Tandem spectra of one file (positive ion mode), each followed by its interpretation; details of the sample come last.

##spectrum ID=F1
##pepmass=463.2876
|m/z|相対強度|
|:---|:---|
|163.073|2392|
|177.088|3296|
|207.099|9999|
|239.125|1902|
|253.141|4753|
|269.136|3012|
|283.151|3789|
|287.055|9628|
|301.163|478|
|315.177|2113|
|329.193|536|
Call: Tentative composition C19H39N6O7+. Retention 7.8 min.
Peak assignments: m/z 329.193 C13H25N6O4+ | m/z 315.177 C12H23N6O4+ | m/z 301.163 C11H21N6O4+ | m/z 283.151 C10H23N2O7+ | m/z 269.136 C9H21N2O7+ | m/z 163.073 C6H7N6+

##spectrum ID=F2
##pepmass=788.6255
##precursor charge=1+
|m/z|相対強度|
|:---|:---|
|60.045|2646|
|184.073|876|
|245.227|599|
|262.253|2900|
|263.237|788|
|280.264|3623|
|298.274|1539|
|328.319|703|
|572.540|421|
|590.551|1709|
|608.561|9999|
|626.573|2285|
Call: Tentatively the lipid HexCer 38:1;O4 (C44H85NO10, [M+H]+). Retention 7.8 min.
Peak assignments: m/z 626.573 C38H76NO5+ | m/z 608.561 C38H74NO4+ | m/z 590.551 C38H72NO3+ | m/z 298.274 C18H36NO2+ | m/z 280.264 C18H34NO+ | m/z 263.237 C18H31O+ | m/z 262.253 C18H32N+ | m/z 245.227 C18H29+ | m/z 60.045 C2H6NO+

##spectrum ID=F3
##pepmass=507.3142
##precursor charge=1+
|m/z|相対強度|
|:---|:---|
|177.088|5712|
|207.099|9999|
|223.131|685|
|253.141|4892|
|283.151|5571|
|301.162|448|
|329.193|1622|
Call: Formula: undetermined. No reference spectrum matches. Retention 7.8 min.

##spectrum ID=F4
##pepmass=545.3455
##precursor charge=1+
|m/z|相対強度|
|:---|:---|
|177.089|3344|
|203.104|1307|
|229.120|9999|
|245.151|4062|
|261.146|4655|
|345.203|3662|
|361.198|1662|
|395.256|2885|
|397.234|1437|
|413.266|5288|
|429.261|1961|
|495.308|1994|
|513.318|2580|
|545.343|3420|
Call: Likely formula C30H50O7 ([M+Na]+, ion C30H50NaO7+). This scan alone may not settle the call. Retention 7.8 min.
Peak assignments: m/z 545.343 C30H50NaO7+ precursor | m/z 513.318 C29H46NaO6+ | m/z 429.261 C24H38NaO5+ | m/z 413.266 C24H38NaO4+ | m/z 397.234 C23H34NaO4+ | m/z 395.256 C24H36NaO3+ | m/z 361.198 C19H30NaO5+ | m/z 345.203 C19H30NaO4+ | m/z 261.146 C14H22NaO3+ | m/z 245.151 C14H22NaO2+ | m/z 229.120 C13H18NaO2+ | m/z 203.104 C11H16NaO2+ | m/z 177.089 C9H14NaO2+

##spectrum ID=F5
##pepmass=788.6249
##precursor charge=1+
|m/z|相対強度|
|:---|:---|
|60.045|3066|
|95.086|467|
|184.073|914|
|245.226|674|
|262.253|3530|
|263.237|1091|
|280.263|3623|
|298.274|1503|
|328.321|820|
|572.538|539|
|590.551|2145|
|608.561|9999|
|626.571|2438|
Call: Tentatively the lipid HexCer 38:1;O4 (C44H85NO10, [M+H]+). Retention 7.8 min.
Peak assignments: m/z 626.571 C38H76NO5+ | m/z 608.561 C38H74NO4+ | m/z 590.551 C38H72NO3+ | m/z 328.321 C20H42NO2+ | m/z 298.274 C18H36NO2+ | m/z 280.263 C18H34NO+ | m/z 263.237 C18H31O+ | m/z 262.253 C18H32N+ | m/z 245.226 C18H29+ | m/z 95.086 C7H11+ | m/z 60.045 C2H6NO+

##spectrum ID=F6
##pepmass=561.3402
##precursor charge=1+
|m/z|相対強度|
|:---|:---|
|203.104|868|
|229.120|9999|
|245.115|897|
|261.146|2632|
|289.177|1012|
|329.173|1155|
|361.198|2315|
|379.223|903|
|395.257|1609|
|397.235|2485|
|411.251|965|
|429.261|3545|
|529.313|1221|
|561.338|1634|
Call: Likely formula C30H50O8 ([M+Na]+, ion C30H50NaO8+). Another ion of the same compound would help confirm this. Retention 7.9 min.
Peak assignments: m/z 561.338 C30H50NaO8+ precursor | m/z 529.313 C29H46NaO7+ | m/z 429.261 C24H38NaO5+ | m/z 411.251 C24H36NaO4+ | m/z 397.235 C23H34NaO4+ | m/z 395.257 C24H36NaO3+ | m/z 361.198 C19H30NaO5+ | m/z 329.173 C18H26NaO4+ | m/z 289.177 C16H26NaO3+ | m/z 261.146 C14H22NaO3+ | m/z 245.115 C13H18NaO3+ | m/z 229.120 C13H18NaO2+ | m/z 203.104 C11H16NaO2+

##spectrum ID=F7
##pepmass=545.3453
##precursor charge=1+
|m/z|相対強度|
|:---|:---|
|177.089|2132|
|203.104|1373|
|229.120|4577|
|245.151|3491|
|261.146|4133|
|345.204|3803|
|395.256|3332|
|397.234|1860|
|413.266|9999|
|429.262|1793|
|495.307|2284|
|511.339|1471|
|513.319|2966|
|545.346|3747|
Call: Likely formula C30H50O7 ([M+Na]+, ion C30H50NaO7+). This scan alone may not settle the call. Retention 7.9 min.
Peak assignments: m/z 545.346 C30H50NaO7+ precursor | m/z 513.319 C29H46NaO6+ | m/z 429.262 C24H38NaO5+ | m/z 413.266 C24H38NaO4+ | m/z 397.234 C23H34NaO4+ | m/z 395.256 C24H36NaO3+ | m/z 345.204 C19H30NaO4+ | m/z 261.146 C14H22NaO3+ | m/z 245.151 C14H22NaO2+ | m/z 229.120 C13H18NaO2+ | m/z 203.104 C11H16NaO2+ | m/z 177.089 C9H14NaO2+

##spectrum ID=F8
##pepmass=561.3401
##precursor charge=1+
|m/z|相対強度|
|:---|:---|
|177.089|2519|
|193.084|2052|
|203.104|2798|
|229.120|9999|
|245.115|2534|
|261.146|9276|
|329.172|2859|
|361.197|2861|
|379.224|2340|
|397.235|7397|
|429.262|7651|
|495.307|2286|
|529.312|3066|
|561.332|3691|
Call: Likely formula C30H50O8 ([M+Na]+, ion C30H50NaO8+). Another ion of the same compound would help confirm this. Retention 7.9 min.
Peak assignments: m/z 529.312 C29H46NaO7+ | m/z 429.262 C24H38NaO5+ | m/z 397.235 C23H34NaO4+ | m/z 329.172 C18H26NaO4+ | m/z 261.146 C14H22NaO3+ | m/z 245.115 C13H18NaO3+ | m/z 229.120 C13H18NaO2+ | m/z 203.104 C11H16NaO2+ | m/z 193.084 C9H14NaO3+ | m/z 177.089 C9H14NaO2+

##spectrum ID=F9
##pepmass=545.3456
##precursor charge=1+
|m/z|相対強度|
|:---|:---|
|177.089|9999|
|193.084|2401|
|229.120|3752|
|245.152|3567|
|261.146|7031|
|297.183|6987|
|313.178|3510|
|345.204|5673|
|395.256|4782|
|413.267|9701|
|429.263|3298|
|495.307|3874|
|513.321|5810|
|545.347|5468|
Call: Likely formula C30H50O7 ([M+Na]+, ion C30H50NaO7+). This scan alone may not settle the call. Retention 7.9 min.
Peak assignments: m/z 545.347 C30H50NaO7+ precursor | m/z 513.321 C29H46NaO6+ | m/z 429.263 C24H38NaO5+ | m/z 413.267 C24H38NaO4+ | m/z 395.256 C24H36NaO3+ | m/z 345.204 C19H30NaO4+ | m/z 313.178 C18H26NaO3+ | m/z 297.183 C18H26NaO2+ | m/z 261.146 C14H22NaO3+ | m/z 245.152 C14H22NaO2+ | m/z 229.120 C13H18NaO2+ | m/z 193.084 C9H14NaO3+ | m/z 177.089 C9H14NaO2+

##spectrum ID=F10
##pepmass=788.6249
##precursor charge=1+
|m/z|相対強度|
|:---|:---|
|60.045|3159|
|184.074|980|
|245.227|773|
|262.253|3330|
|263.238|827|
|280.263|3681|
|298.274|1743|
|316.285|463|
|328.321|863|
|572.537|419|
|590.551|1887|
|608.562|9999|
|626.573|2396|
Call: Tentatively the lipid HexCer 38:1;O4 (C44H85NO10, [M+H]+). Retention 7.9 min.
Peak assignments: m/z 626.573 C38H76NO5+ | m/z 608.562 C38H74NO4+ | m/z 590.551 C38H72NO3+ | m/z 328.321 C20H42NO2+ | m/z 316.285 C18H38NO3+ | m/z 298.274 C18H36NO2+ | m/z 280.263 C18H34NO+ | m/z 263.238 C18H31O+ | m/z 262.253 C18H32N+ | m/z 245.227 C18H29+ | m/z 60.045 C2H6NO+

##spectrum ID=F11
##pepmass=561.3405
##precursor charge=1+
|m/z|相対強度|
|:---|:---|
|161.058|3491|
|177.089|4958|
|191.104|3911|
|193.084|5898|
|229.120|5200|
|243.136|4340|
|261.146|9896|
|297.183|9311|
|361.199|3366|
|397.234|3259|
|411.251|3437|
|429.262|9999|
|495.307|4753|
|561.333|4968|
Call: Likely formula C30H50O8 ([M+Na]+, ion C30H50NaO8+). Another ion of the same compound would help confirm this. Retention 7.9 min.
Peak assignments: m/z 429.262 C24H38NaO5+ | m/z 411.251 C24H36NaO4+ | m/z 397.234 C23H34NaO4+ | m/z 361.199 C19H30NaO5+ | m/z 297.183 C18H26NaO2+ | m/z 261.146 C14H22NaO3+ | m/z 243.136 C14H20NaO2+ | m/z 229.120 C13H18NaO2+ | m/z 193.084 C9H14NaO3+ | m/z 191.104 C10H16NaO2+ | m/z 177.089 C9H14NaO2+ | m/z 161.058 C8H10NaO2+

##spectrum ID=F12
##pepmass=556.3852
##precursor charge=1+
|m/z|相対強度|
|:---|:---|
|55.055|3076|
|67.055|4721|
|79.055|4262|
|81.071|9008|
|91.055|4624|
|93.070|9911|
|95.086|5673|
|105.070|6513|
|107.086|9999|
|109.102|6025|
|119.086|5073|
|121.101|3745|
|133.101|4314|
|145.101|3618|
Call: Likely formula C30H50O8 ([M+NH4]+, ion C30H54NO8+). Retention 7.9 min.
Possible structures for C30H50O8 [M+NH4]+ (probability): CCC(O)C(C)C1OC1CC(C)C=CC=C(C)C1OC(=O)CC(O)CCC(C)(O)C(OC(C)=O)CCC1C 10% | 5-O-mycarosyltylactone, CCC1CC(C)C(=O)C=CC(C)=CC(C)C(CC)OC(=O)CC(O)C(C)C1OC1CC(C)(O)C(O)C(C)O1 4% | not listed 86%
Peak assignments: m/z 145.101 C11H13+ | m/z 133.101 C10H13+ | m/z 121.101 C9H13+ | m/z 119.086 C9H11+ | m/z 109.102 C8H13+ | m/z 107.086 C8H11+ | m/z 105.070 C8H9+ | m/z 95.086 C7H11+ | m/z 93.070 C7H9+ | m/z 91.055 C7H7+ | m/z 81.071 C6H9+ | m/z 79.055 C6H7+ | m/z 67.055 C5H7+ | m/z 55.055 C4H7+

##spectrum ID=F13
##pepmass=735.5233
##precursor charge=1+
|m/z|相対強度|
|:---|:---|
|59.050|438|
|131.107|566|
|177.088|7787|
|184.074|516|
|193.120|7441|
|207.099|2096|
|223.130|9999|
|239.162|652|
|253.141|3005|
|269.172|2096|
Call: Likely formula C37H76O12 ([M+Na]+, ion C37H76NaO12+). Another ion of the same compound would help confirm this. Retention 7.9 min.
Peak assignments: m/z 269.172 C13H26NaO4+ | m/z 239.162 C12H24NaO3+ | m/z 131.107 C7H15O2+ | m/z 59.050 C3H7O+

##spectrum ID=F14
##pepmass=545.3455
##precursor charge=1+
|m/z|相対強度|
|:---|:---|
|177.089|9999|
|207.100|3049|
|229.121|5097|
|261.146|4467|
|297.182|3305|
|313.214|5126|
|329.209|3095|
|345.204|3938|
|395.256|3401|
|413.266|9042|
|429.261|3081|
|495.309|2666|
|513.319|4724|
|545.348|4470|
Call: Likely formula C30H50O7 ([M+Na]+, ion C30H50NaO7+). This scan alone may not settle the call. Retention 7.9 min.
Peak assignments: m/z 545.348 C30H50NaO7+ precursor | m/z 513.319 C29H46NaO6+ | m/z 429.261 C24H38NaO5+ | m/z 413.266 C24H38NaO4+ | m/z 395.256 C24H36NaO3+ | m/z 345.204 C19H30NaO4+ | m/z 329.209 C19H30NaO3+ | m/z 313.214 C19H30NaO2+ | m/z 297.182 C18H26NaO2+ | m/z 261.146 C14H22NaO3+ | m/z 229.121 C13H18NaO2+ | m/z 207.100 C10H16NaO3+ | m/z 177.089 C9H14NaO2+

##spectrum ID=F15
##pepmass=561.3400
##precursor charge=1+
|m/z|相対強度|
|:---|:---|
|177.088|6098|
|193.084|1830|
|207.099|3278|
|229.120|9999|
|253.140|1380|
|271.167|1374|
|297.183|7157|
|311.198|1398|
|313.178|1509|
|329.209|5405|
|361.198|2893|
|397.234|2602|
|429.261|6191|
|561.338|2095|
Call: Likely formula C30H50O8 ([M+Na]+, ion C30H50NaO8+). Another ion of the same compound would help confirm this. Retention 7.9 min.
Peak assignments: m/z 561.338 C30H50NaO8+ precursor | m/z 429.261 C24H38NaO5+ | m/z 397.234 C23H34NaO4+ | m/z 361.198 C19H30NaO5+ | m/z 329.209 C19H30NaO3+ | m/z 313.178 C18H26NaO3+ | m/z 311.198 C19H28NaO2+ | m/z 297.183 C18H26NaO2+ | m/z 271.167 C16H24NaO2+ | m/z 229.120 C13H18NaO2+ | m/z 207.099 C10H16NaO3+ | m/z 193.084 C9H14NaO3+ | m/z 177.088 C9H14NaO2+

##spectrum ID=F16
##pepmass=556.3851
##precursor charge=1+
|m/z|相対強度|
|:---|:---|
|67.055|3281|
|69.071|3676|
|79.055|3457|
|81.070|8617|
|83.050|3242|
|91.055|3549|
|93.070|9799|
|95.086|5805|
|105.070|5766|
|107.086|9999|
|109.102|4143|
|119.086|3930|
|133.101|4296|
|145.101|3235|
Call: Likely formula C30H50O8 ([M+NH4]+, ion C30H54NO8+). Retention 7.9 min.
Possible structures for C30H50O8 [M+NH4]+ (probability): CCC(O)C(C)C1OC1CC(C)C=CC=C(C)C1OC(=O)CC(O)CCC(C)(O)C(OC(C)=O)CCC1C 10% | 5-O-mycarosyltylactone, CCC1CC(C)C(=O)C=CC(C)=CC(C)C(CC)OC(=O)CC(O)C(C)C1OC1CC(C)(O)C(O)C(C)O1 4% | not listed 86%
Peak assignments: m/z 145.101 C11H13+ | m/z 133.101 C10H13+ | m/z 119.086 C9H11+ | m/z 109.102 C8H13+ | m/z 107.086 C8H11+ | m/z 105.070 C8H9+ | m/z 95.086 C7H11+ | m/z 93.070 C7H9+ | m/z 91.055 C7H7+ | m/z 83.050 C5H7O+ | m/z 81.070 C6H9+ | m/z 79.055 C6H7+ | m/z 69.071 C5H9+ | m/z 67.055 C5H7+

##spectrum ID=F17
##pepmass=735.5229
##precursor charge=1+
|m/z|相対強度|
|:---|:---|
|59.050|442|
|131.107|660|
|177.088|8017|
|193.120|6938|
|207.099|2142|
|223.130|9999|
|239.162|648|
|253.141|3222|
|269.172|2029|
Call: Likely formula C37H76O12 ([M+Na]+, ion C37H76NaO12+). Class: Organooxygen compounds. Another ion of the same compound would help confirm this. Retention 7.9 min.
Peak assignments: m/z 269.172 C13H26NaO4+ | m/z 239.162 C12H24NaO3+ | m/z 131.107 C7H15O2+ | m/z 59.050 C3H7O+

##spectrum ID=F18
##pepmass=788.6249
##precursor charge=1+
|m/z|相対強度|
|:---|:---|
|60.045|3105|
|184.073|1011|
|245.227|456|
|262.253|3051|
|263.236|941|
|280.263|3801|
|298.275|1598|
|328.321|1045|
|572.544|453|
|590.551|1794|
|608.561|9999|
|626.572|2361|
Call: Tentatively the lipid HexCer 38:1;O4 (C44H85NO10, [M+H]+). Retention 7.9 min.
Peak assignments: m/z 626.572 C38H76NO5+ | m/z 608.561 C38H74NO4+ | m/z 590.551 C38H72NO3+ | m/z 328.321 C20H42NO2+ | m/z 298.275 C18H36NO2+ | m/z 280.263 C18H34NO+ | m/z 263.236 C18H31O+ | m/z 262.253 C18H32N+ | m/z 245.227 C18H29+ | m/z 184.073 C9H12O4+• | m/z 60.045 C2H6NO+

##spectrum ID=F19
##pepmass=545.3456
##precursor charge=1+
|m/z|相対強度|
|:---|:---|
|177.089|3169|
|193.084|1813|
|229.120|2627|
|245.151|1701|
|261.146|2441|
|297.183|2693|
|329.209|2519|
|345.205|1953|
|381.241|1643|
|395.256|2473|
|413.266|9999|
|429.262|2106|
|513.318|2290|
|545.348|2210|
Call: Likely formula C30H50O7 ([M+Na]+, ion C30H50NaO7+). This scan alone may not settle the call. Retention 7.9 min.
Peak assignments: m/z 545.348 C30H50NaO7+ precursor | m/z 513.318 C29H46NaO6+ | m/z 429.262 C24H38NaO5+ | m/z 413.266 C24H38NaO4+ | m/z 395.256 C24H36NaO3+ | m/z 381.241 C23H34NaO3+ | m/z 345.205 C19H30NaO4+ | m/z 329.209 C19H30NaO3+ | m/z 297.183 C18H26NaO2+ | m/z 261.146 C14H22NaO3+ | m/z 245.151 C14H22NaO2+ | m/z 229.120 C13H18NaO2+ | m/z 193.084 C9H14NaO3+ | m/z 177.089 C9H14NaO2+

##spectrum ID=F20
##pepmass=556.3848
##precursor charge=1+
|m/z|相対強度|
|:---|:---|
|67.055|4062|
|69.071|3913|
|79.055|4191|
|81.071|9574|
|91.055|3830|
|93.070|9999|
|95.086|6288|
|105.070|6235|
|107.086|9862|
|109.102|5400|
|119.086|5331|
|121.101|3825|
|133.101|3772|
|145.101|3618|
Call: Likely formula C30H50O8 ([M+NH4]+, ion C30H54NO8+). Retention 7.9 min.
Possible structures for C30H50O8 [M+NH4]+ (probability): CCC(O)C(C)C1OC1CC(C)C=CC=C(C)C1OC(=O)CC(O)CCC(C)(O)C(OC(C)=O)CCC1C 10% | 5-O-mycarosyltylactone, CCC1CC(C)C(=O)C=CC(C)=CC(C)C(CC)OC(=O)CC(O)C(C)C1OC1CC(C)(O)C(O)C(C)O1 4% | not listed 86%
Peak assignments: m/z 145.101 C11H13+ | m/z 133.101 C10H13+ | m/z 121.101 C9H13+ | m/z 119.086 C9H11+ | m/z 109.102 C8H13+ | m/z 107.086 C8H11+ | m/z 105.070 C8H9+ | m/z 95.086 C7H11+ | m/z 93.070 C7H9+ | m/z 91.055 C7H7+ | m/z 81.071 C6H9+ | m/z 79.055 C6H7+ | m/z 69.071 C5H9+ | m/z 67.055 C5H7+

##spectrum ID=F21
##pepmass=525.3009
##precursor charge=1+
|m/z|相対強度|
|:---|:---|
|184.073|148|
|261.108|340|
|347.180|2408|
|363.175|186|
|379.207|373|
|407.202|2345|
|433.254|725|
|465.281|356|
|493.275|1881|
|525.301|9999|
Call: Neutral losses: CH4O to 493.275, C2H4O2 to 465.281. Formula candidates: C23H45N2O11+ (85% of fragment height). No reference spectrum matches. Retention 7.9 min.

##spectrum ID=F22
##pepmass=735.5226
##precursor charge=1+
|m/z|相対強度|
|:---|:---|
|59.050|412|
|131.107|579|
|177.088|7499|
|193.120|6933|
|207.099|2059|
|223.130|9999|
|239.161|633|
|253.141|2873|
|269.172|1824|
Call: Formula candidates: C37H76NaO12+ (96% of fragment height). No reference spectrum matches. Retention 8.0 min.

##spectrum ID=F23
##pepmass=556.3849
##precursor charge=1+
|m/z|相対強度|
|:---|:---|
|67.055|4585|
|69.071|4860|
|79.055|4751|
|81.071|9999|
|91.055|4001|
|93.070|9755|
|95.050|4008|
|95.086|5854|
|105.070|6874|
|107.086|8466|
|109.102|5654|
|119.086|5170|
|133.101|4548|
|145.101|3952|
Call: Likely formula C30H50O8 ([M+NH4]+, ion C30H54NO8+). Retention 8.0 min.
Possible structures for C30H50O8 [M+NH4]+ (probability): CCC(O)C(C)C1OC1CC(C)C=CC=C(C)C1OC(=O)CC(O)CCC(C)(O)C(OC(C)=O)CCC1C 10% | 5-O-mycarosyltylactone, CCC1CC(C)C(=O)C=CC(C)=CC(C)C(CC)OC(=O)CC(O)C(C)C1OC1CC(C)(O)C(O)C(C)O1 4% | not listed 86%
Peak assignments: m/z 145.101 C11H13+ | m/z 133.101 C10H13+ | m/z 119.086 C9H11+ | m/z 109.102 C8H13+ | m/z 107.086 C8H11+ | m/z 105.070 C8H9+ | m/z 95.086 C7H11+ | m/z 95.050 C6H7O+ | m/z 93.070 C7H9+ | m/z 91.055 C7H7+ | m/z 81.071 C6H9+ | m/z 79.055 C6H7+ | m/z 69.071 C5H9+ | m/z 67.055 C5H7+

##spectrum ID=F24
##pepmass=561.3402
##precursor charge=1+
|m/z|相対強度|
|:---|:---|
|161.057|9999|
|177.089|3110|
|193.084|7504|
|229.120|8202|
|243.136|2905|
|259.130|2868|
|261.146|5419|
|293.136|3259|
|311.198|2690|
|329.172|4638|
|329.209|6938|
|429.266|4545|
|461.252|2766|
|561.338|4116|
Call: Likely formula C30H50O8 ([M+Na]+, ion C30H50NaO8+). Another ion of the same compound would help confirm this. Retention 8.0 min.
Peak assignments: m/z 561.338 C30H50NaO8+ precursor | m/z 461.252 C24H38NaO7+ | m/z 329.209 C19H30NaO3+ | m/z 329.172 C18H26NaO4+ | m/z 311.198 C19H28NaO2+ | m/z 293.136 C14H22NaO5+ | m/z 261.146 C14H22NaO3+ | m/z 259.130 C14H20NaO3+ | m/z 243.136 C14H20NaO2+ | m/z 229.120 C13H18NaO2+ | m/z 193.084 C9H14NaO3+ | m/z 177.089 C9H14NaO2+ | m/z 161.057 C8H10NaO2+

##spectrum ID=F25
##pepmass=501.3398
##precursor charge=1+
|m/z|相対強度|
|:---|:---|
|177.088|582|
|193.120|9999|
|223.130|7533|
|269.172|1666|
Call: Formula candidates: C25H50NaO8+ (100% of fragment height). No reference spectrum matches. Retention 8.0 min.

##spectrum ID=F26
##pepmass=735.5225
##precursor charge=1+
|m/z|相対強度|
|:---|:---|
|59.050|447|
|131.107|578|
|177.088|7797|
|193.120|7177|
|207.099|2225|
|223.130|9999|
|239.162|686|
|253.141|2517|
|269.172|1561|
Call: Tentative composition C37H76NaO12+. Another ion of the same compound would help confirm this. Retention 8.0 min.
Peak assignments: m/z 269.172 C13H26NaO4+ | m/z 239.162 C12H24NaO3+ | m/z 131.107 C7H15O2+ | m/z 59.050 C3H7O+

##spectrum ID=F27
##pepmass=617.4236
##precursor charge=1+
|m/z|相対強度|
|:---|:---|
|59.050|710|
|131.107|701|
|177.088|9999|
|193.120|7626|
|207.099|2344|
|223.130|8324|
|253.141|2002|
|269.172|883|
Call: Fragments with one fitting formula: 59.050 C3H7O+. Formula: undetermined. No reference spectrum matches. Retention 8.0 min.

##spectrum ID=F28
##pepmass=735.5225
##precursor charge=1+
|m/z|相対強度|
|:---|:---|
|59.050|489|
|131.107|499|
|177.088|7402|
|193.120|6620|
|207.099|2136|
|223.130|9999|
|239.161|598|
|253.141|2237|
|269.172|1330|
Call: Tentative composition C37H76NaO12+. Another ion of the same compound would help confirm this. Retention 8.0 min.
Peak assignments: m/z 269.172 C13H26NaO4+ | m/z 239.161 C12H24NaO3+ | m/z 131.107 C7H15O2+ | m/z 59.050 C3H7O+

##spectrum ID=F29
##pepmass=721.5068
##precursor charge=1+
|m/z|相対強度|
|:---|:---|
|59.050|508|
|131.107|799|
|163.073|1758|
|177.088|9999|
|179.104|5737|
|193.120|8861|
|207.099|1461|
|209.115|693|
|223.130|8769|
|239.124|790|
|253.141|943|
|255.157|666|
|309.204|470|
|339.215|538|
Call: Tentative composition C36H74NaO12+. Another ion of the same compound would help confirm this. Retention 8.0 min.
Peak assignments: m/z 255.157 C12H24NaO4+ | m/z 131.107 C7H15O2+ | m/z 59.050 C3H7O+

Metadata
Sample origin: Pycnanthemum virginianum
Acquired on: Orbitrap Fusion
Material: leaf
Setting: botanical garden, adult live plants
Project: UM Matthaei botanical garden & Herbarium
Keywords: Plant peptides
